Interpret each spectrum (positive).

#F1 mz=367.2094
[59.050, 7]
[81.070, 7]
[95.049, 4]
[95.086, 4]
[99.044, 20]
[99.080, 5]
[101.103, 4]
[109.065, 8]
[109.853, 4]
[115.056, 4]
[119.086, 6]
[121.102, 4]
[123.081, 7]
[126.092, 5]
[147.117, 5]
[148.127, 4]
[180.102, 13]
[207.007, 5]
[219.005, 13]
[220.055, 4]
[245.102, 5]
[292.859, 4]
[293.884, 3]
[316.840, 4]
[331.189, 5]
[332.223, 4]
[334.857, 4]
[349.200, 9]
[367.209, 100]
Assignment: Ion formula probably C18H32NaO6+. A better scan would help confirm this. Confidence 0.89. Elutes at 3.5 min.
Peak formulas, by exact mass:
59.050 C3H7O+
81.070 C6H9+
95.049 C6H7O+
95.086 C7H11+
99.044 C5H7O2+
99.080 C6H11O+
109.065 C7H9O+
119.086 C9H11+
121.102 C9H13+
123.081 C8H11O+
147.117 C11H15+
245.102 C11H17O6+
349.200 C18H30NaO5+ loss of H2O
367.209 C18H32NaO6+ (precursor)

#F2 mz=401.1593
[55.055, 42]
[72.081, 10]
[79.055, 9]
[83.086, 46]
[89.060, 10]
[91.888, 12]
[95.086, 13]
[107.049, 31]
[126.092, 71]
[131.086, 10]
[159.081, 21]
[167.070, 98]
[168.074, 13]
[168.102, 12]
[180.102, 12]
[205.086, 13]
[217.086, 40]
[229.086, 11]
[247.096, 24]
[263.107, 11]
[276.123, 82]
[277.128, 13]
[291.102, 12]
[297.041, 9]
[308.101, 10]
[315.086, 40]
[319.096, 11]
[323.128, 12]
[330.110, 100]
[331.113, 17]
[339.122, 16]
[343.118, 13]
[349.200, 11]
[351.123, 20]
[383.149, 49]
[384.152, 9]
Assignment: Composition C22H25O7+; not identified further. Confidence 1.00. Elutes at 3.5 min.
Peak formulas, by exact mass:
55.055 C4H7+
79.055 C6H7+
83.086 C6H11+
89.060 C4H9O2+
95.086 C7H11+
107.049 C7H7O+
131.086 C10H11+
159.081 C11H11O+
167.070 C9H11O3+
205.086 C12H13O3+
217.086 C13H13O3+
229.086 C14H13O3+
247.096 C14H15O4+
263.107 C18H15O2+
291.102 C19H15O3+
315.086 C17H15O6+ loss of C5H10O
319.096 C20H15O4+ loss of C2H10O3
323.128 C20H19O4+ loss of C2H6O3
330.110 C18H18O6+•
343.118 C19H19O6+ loss of C3H6O
351.123 C21H19O5+ loss of CH6O2
383.149 C22H23O6+ loss of H2O
Ranked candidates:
30% syringaresinol, COc1cc(C2OCC3C(c4cc(OC)c(O)c(OC)c4)OCC23)cc(OC)c1O as [M+H-H2O]+
9% C=C1C(=C)C(c2cc(OC)c(O)c(OC)c2)OC1c1cc(OC)c(O)c(OC)c1 as [M+H]+
61% not listed

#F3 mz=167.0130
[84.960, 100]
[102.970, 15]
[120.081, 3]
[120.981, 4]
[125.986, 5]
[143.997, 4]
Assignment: Likely inorganic or metal-containing ion. Confidence 0.80. Elutes at 3.6 min.

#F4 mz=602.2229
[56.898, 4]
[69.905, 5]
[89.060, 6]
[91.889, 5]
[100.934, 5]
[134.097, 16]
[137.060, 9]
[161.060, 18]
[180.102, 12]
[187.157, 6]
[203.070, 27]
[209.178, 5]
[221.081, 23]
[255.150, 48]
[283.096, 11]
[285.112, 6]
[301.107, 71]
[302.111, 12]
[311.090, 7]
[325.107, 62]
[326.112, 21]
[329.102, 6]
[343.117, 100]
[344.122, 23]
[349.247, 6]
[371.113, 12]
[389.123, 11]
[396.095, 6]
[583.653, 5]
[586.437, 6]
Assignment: C30H36NO12+; most likely C30H32O12 as [M+NH4]+. No structure assigned. A better scan would help confirm this. Confidence 0.80. Elutes at 3.6 min.
Peak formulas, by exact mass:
89.060 C4H9O2+
137.060 C8H9O2+
161.060 C10H9O2+
180.102 C10H14NO2+
203.070 C12H11O3+
221.081 C12H13O4+
283.096 C17H15O4+
285.112 C17H17O4+
301.107 C17H17O5+
325.107 C19H17O5+
329.102 C18H17O6+
343.117 C19H19O6+
371.113 C20H19O7+
389.123 C20H21O8+

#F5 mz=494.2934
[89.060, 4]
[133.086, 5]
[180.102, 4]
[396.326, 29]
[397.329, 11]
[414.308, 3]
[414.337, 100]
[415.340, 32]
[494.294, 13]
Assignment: C27H44NO5S+; most likely C27H43NO5S as [M+H]+. No structure assigned. Confidence 0.80. Elutes at 3.5 min.
Peak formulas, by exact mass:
180.102 C10H14NO2+
396.326 C27H42NO+ loss of H2O4S
414.337 C27H44NO2+ loss of SO3
494.294 C27H44NO5S+ (precursor)

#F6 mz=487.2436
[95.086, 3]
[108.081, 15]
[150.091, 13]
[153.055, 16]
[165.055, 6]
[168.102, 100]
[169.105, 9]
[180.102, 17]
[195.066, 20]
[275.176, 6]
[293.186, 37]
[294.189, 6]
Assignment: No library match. Ranked ion formulas (unconfirmed): C26H35N2O7+ (81% of fragment height). Assuming C26H35N2O7+: main product ions: 293.186 C16H25N2O3+, 275.176 C16H23N2O2+, 195.066 C10H11O4+, 180.102 C10H14NO2+, 168.102 C9H14NO2+, 165.055 C9H9O3+, 153.055 C8H9O3+, 150.091 C9H12NO+, 108.081 C7H10N+. Elutes at 3.5 min.

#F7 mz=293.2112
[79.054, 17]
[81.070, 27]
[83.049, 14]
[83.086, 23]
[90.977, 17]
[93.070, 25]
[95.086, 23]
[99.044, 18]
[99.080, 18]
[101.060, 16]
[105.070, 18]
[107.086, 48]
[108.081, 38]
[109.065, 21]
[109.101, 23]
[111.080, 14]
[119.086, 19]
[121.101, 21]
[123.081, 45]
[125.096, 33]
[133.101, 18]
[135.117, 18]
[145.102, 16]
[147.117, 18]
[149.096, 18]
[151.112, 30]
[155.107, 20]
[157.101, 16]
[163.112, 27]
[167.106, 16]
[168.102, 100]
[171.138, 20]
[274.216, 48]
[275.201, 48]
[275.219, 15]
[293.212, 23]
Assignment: C18H29O3+; most likely C18H28O3 as [M+H]+. No structure assigned. Confidence 0.82. Elutes at 3.5 min.
Peak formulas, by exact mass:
79.054 C6H7+
81.070 C6H9+
83.049 C5H7O+
83.086 C6H11+
93.070 C7H9+
95.086 C7H11+
99.044 C5H7O2+
99.080 C6H11O+
101.060 C5H9O2+
105.070 C8H9+
107.086 C8H11+
109.065 C7H9O+
109.101 C8H13+
111.080 C7H11O+
119.086 C9H11+
121.101 C9H13+
123.081 C8H11O+
125.096 C8H13O+
133.101 C10H13+
135.117 C10H15+
145.102 C11H13+
147.117 C11H15+
149.096 C10H13O+
151.112 C10H15O+
155.107 C9H15O2+
157.101 C12H13+
163.112 C11H15O+
167.106 C10H15O2+
171.138 C10H19O2+
275.201 C18H27O2+ loss of H2O
293.212 C18H29O3+ (precursor)

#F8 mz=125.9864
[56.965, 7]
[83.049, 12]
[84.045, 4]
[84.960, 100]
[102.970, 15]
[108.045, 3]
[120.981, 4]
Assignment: Probably not a sample metabolite as such: calcium adduct ion, CaC3H4NO2+. Confidence 0.65. Elutes at 3.4 min.

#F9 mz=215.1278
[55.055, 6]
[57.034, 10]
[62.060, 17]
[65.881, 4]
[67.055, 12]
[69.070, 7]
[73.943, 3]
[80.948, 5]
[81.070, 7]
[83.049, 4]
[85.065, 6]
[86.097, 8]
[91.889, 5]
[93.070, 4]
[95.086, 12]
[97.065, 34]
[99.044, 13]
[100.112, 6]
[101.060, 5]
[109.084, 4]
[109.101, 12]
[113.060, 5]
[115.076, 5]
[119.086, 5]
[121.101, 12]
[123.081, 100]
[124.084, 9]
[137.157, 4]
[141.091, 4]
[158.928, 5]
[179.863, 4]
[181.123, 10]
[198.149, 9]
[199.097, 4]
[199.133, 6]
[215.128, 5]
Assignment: C11H19O4+; most likely C11H18O4 as [M+H]+. No structure assigned. Confidence 0.86. Elutes at 3.5 min.
Peak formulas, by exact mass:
55.055 C4H7+
57.034 C3H5O+
67.055 C5H7+
69.070 C5H9+
81.070 C6H9+
83.049 C5H7O+
85.065 C5H9O+
95.086 C7H11+
97.065 C6H9O+
99.044 C5H7O2+
101.060 C5H9O2+
109.101 C8H13+
113.060 C6H9O2+
115.076 C6H11O2+
119.086 C9H11+ loss of C2H8O4
121.101 C9H13+ loss of C2H6O4
123.081 C8H11O+ loss of C3H8O3
141.091 C8H13O2+ loss of C3H6O2
199.097 C10H15O4+ loss of CH4
215.128 C11H19O4+ (precursor)

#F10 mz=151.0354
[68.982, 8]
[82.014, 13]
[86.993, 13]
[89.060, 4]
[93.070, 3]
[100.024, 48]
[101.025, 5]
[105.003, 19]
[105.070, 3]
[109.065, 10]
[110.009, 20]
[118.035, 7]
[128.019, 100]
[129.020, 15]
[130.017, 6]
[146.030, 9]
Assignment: Probably not a sample metabolite as such: magnesium adduct ion, MgC5H7N2O2+. Confidence 0.79. Elutes at 3.5 min.

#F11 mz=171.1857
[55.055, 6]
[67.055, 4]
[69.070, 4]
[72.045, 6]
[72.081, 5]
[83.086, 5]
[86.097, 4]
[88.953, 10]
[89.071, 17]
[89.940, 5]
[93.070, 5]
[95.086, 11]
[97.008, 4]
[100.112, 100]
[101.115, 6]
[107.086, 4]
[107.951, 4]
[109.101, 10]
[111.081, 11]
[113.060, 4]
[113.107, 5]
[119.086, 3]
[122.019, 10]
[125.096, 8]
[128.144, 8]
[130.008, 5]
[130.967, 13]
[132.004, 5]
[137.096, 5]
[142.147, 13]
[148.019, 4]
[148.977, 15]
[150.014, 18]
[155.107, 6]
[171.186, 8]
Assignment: C10H23N2+; most likely C10H22N2 as [M+H]+. No structure assigned. Confidence 0.83. Elutes at 3.6 min.
Peak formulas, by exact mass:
55.055 C4H7+
69.070 C5H9+
72.081 C4H10N+ loss of C6H13N
83.086 C6H11+ loss of C4H12N2
86.097 C5H12N+ loss of C5H11N
93.070 C7H9+ loss of C3H14N2
100.112 C6H14N+ loss of C4H9N
113.107 C6H13N2+ loss of C4H10
128.144 C8H18N+ loss of C2H5N
171.186 C10H23N2+ (precursor)

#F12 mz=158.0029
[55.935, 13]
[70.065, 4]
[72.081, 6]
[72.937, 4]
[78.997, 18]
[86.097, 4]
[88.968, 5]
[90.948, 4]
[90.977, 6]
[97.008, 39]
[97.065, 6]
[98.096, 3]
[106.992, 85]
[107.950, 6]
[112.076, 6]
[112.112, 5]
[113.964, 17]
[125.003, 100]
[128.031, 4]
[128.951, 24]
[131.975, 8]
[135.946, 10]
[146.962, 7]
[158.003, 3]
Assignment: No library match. No confident formula. Elutes at 3.5 min.

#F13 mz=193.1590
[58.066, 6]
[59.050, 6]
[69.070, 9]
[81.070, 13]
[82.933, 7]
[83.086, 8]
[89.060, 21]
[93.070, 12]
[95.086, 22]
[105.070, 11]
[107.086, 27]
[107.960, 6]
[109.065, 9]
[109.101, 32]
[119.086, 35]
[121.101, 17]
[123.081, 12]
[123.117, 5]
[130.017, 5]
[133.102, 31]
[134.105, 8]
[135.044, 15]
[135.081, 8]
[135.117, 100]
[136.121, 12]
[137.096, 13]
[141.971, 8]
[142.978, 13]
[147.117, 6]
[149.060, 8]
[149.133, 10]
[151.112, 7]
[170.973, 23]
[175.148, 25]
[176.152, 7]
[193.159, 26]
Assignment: C13H21O+; most likely C13H20O as [M+H]+. No structure assigned. Confidence 0.76. Elutes at 3.4 min.
Peak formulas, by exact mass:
59.050 C3H7O+
69.070 C5H9+
81.070 C6H9+
83.086 C6H11+
93.070 C7H9+
95.086 C7H11+ loss of C6H10O
105.070 C8H9+ loss of C5H12O
107.086 C8H11+ loss of C5H10O
109.065 C7H9O+ loss of C6H12
109.101 C8H13+ loss of C5H8O
119.086 C9H11+ loss of C4H10O
121.101 C9H13+ loss of C4H8O
123.081 C8H11O+ loss of C5H10
123.117 C9H15+ loss of C4H6O
133.102 C10H13+ loss of C3H8O
135.081 C9H11O+ loss of C4H10
135.117 C10H15+ loss of C3H6O
137.096 C9H13O+ loss of C4H8
147.117 C11H15+ loss of C2H6O
149.133 C11H17+ loss of C2H4O
151.112 C10H15O+ loss of C3H6
175.148 C13H19+ loss of H2O
193.159 C13H21O+ (precursor)
Ranked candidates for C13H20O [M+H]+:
9% Ionone, CC(=O)C=CC1C(C)=CCCC1(C)C
5% 1-(3-methyl-6-prop-1-en-2-ylcyclohex-2-en-1-yl)propan-2-one, C=C(C)C1CCC(C)=CC1CC(C)=O
4% pseudoionone, CC(=O)C=CC=C(C)CCC=C(C)C
82% not listed

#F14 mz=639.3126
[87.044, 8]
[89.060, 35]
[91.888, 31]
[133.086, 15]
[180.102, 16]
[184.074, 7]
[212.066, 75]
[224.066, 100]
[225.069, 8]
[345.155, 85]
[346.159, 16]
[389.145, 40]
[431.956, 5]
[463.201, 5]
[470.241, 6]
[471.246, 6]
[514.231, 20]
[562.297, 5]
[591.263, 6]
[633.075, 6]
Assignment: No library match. No confident formula. Small ions: 133.086 C6H13O3+, 89.060 C4H9O2+, 87.044 C4H7O2+. Commonly read as 89.060 (polyethylene glycol unit), though other structures fit. Elutes at 3.4 min.

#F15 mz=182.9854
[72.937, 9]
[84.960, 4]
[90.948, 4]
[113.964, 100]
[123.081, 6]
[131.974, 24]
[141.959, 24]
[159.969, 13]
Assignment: Likely inorganic or metal-containing ion. Confidence 0.80. Elutes at 3.6 min.

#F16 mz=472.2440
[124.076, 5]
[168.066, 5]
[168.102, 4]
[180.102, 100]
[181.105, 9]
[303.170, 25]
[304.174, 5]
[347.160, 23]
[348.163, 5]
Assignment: Ion formula probably C25H34N3O6+. A better scan would help confirm this. Confidence 0.83. Elutes at 3.4 min.
Peak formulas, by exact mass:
124.076 C7H10NO+
168.066 C8H10NO3+
180.102 C10H14NO2+
303.170 C17H23N2O3+
347.160 C18H23N2O5+
